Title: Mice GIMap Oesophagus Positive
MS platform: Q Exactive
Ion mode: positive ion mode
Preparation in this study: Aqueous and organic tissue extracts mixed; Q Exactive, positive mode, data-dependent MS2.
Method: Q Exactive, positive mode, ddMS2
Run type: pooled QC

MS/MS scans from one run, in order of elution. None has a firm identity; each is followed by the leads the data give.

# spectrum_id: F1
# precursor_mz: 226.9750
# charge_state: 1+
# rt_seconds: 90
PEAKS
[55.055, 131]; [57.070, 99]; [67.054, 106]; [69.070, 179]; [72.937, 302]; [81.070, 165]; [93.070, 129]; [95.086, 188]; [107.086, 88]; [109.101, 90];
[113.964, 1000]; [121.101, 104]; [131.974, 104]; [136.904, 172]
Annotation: Probably not a sample metabolite as such: iron adduct ion, FeC6H7N2O4+. (p = 0.51)

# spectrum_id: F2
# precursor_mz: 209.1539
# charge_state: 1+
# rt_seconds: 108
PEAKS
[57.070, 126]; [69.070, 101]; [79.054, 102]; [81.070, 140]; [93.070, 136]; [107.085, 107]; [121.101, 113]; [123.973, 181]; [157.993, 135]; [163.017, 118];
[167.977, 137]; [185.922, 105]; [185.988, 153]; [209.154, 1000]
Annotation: Ion formula C13H21O2+; adduct and structure open. (p = 0.98).
Annotated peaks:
57.070 C4H9+
69.070 C5H9+
79.054 C6H7+
81.070 C6H9+
93.070 C7H9+
107.085 C8H11+
121.101 C9H13+ (C4H8O2 lost)
209.154 C13H21O2+ (precursor)

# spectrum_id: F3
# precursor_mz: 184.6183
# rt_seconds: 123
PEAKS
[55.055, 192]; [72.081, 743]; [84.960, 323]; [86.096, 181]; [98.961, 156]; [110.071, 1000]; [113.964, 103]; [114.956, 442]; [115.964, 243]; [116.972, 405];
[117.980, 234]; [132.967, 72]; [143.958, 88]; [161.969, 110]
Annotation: No annotation.

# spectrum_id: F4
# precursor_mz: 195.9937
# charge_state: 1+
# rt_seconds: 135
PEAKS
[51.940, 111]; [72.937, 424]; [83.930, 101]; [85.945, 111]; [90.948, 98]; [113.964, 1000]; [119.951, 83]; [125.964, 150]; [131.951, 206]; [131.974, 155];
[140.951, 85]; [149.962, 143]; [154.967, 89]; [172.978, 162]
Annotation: Reads as inorganic or metal-containing ion. (p = 0.80)

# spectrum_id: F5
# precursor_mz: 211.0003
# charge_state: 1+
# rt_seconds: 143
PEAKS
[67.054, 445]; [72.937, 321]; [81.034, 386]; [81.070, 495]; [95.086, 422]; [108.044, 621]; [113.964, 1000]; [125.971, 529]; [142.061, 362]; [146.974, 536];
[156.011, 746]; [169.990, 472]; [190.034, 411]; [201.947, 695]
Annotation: No confident match or formula.

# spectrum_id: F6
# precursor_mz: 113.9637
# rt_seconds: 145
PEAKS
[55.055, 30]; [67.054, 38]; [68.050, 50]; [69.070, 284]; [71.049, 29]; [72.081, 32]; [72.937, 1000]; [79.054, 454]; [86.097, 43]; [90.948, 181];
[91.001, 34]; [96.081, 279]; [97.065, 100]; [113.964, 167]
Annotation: Probably not a sample metabolite as such: iron adduct ion, FeC2H4NO+. (p = 0.97)

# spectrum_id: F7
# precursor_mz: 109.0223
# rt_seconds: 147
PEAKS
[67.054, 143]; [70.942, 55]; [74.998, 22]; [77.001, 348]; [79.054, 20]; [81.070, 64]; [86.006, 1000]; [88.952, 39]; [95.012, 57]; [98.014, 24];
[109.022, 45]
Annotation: Unassigned.

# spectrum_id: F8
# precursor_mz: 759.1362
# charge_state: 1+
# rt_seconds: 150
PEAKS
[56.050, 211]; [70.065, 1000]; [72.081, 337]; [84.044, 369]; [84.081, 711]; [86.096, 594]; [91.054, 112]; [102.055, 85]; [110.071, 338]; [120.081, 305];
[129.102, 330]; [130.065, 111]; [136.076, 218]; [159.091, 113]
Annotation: Candidate ion formulas, none certain: C29H31N2O22+, score 0.20. Small ions: 159.091 C10H11N2+, 136.076 C8H10NO+, 130.065 C9H8N+, 129.102 C6H13N2O+, 120.081 C8H10N+, 110.071 C5H8N3+, 102.055 C4H8NO2+, 91.054 C7H7+, 86.096 C5H12N+, 84.081 C5H10N+, 84.044 C4H6NO+, 72.081 C4H10N+, 70.065 C4H8N+, 56.050 C3H6N+. Commonly read as 136.076 (tyrosine immonium), 120.081 (phenylalanine immonium), 110.071 (histidine immonium), though other structures fit.

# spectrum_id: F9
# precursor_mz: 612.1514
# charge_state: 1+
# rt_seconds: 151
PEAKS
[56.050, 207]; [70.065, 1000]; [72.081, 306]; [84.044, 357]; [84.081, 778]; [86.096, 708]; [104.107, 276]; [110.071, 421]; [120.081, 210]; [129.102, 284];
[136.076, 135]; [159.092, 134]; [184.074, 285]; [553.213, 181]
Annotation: Candidate ion formulas, none certain: C21H30N3O18+, score 0.20. Small ions: 159.092 C10H11N2+, 136.076 C8H10NO+, 129.102 C6H13N2O+, 120.081 C8H10N+, 110.071 C5H8N3+, 104.107 C5H14NO+, 86.096 C5H12N+, 84.081 C5H10N+, 84.044 C4H6NO+, 72.081 C4H10N+, 70.065 C4H8N+, 56.050 C3H6N+. Commonly read as 120.081 (phenylalanine immonium), 110.071 (histidine immonium), 104.107 (choline), though other structures fit.

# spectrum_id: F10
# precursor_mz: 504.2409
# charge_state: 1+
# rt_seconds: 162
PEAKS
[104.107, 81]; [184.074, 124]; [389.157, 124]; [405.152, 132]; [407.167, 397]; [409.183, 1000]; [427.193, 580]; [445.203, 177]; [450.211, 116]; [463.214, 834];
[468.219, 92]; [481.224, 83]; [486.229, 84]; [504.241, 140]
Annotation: Candidate ion formulas, none certain: C27H38NO6S+, score 0.60; C21H39NNaO11+, score 0.38. Under C27H38NO6S+: fragment formulas: 468.219 C27H34NO4S+, 463.214 C25H35O6S+, 450.211 C27H32NO3S+, 445.203 C25H33O5S+, 427.193 C25H31O4S+, 409.183 C25H29O3S+, 407.167 C25H27O3S+, 405.152 C25H25O3S+, 389.157 C25H25O2S+, 104.107 C5H14NO+. Losses from the precursor: 3 H2O to 450.211.

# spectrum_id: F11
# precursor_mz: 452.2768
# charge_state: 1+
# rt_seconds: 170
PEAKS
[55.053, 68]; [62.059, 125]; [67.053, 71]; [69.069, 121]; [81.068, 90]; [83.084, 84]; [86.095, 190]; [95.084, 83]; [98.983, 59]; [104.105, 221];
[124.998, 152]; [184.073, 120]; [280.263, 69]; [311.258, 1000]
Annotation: Ion formula C21H43NO7P+; adduct and structure open. This scan alone may not settle the call. (p = 0.98).
Annotated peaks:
55.053 C4H7+
184.073 C5H15NO4P+
280.263 C18H34NO+
311.258 C19H35O3+

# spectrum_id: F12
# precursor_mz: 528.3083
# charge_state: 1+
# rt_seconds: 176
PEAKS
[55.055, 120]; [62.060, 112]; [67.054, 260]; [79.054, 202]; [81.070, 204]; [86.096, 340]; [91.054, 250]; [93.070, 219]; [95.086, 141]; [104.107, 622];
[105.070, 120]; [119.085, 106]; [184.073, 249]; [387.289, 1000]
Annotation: Tentative composition C27H47NO7P+. (p = 0.65).
Annotated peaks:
55.055 C4H7+
62.060 C2H8NO+
67.054 C5H7+
79.054 C6H7+
81.070 C6H9+
86.096 C5H12N+
91.054 C7H7+
93.070 C7H9+
95.086 C7H11+
104.107 C5H14NO+
105.070 C8H9+
119.085 C9H11+
184.073 C5H15NO4P+
387.289 C25H39O3+

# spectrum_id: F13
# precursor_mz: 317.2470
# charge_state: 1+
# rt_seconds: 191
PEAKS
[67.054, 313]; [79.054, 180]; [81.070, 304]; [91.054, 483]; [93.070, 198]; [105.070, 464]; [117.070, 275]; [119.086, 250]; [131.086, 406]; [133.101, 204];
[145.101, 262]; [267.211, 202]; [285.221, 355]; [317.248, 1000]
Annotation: Losses from the precursor: CH4O to 285.221. Small ions: 145.101 C11H13+, 133.101 C10H13+, 131.086 C10H11+, 119.086 C9H11+, 117.070 C9H9+, 105.070 C8H9+, 93.070 C7H9+, 91.054 C7H7+, 81.070 C6H9+, 79.054 C6H7+, 67.054 C5H7+. Commonly read as 91.054 (benzyl or tropylium), though other structures fit.

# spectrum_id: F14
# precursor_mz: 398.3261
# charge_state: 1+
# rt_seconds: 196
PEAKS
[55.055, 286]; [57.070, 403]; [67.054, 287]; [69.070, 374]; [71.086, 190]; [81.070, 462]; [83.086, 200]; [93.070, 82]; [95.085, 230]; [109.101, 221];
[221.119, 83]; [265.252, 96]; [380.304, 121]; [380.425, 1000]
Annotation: Tentative composition C23H44NO4+. (p = 0.56).
Annotated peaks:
55.055 C4H7+
57.070 C4H9+
67.054 C5H7+
69.070 C5H9+
71.086 C5H11+
81.070 C6H9+
83.086 C6H11+
93.070 C7H9+
95.085 C7H11+
109.101 C8H13+
265.252 C18H33O+

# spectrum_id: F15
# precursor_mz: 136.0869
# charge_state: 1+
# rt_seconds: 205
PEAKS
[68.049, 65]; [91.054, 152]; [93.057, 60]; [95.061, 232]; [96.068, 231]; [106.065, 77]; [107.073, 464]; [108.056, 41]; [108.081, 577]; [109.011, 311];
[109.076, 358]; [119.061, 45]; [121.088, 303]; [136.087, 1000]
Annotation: Ion formula C7H10N3+; adduct and structure open.
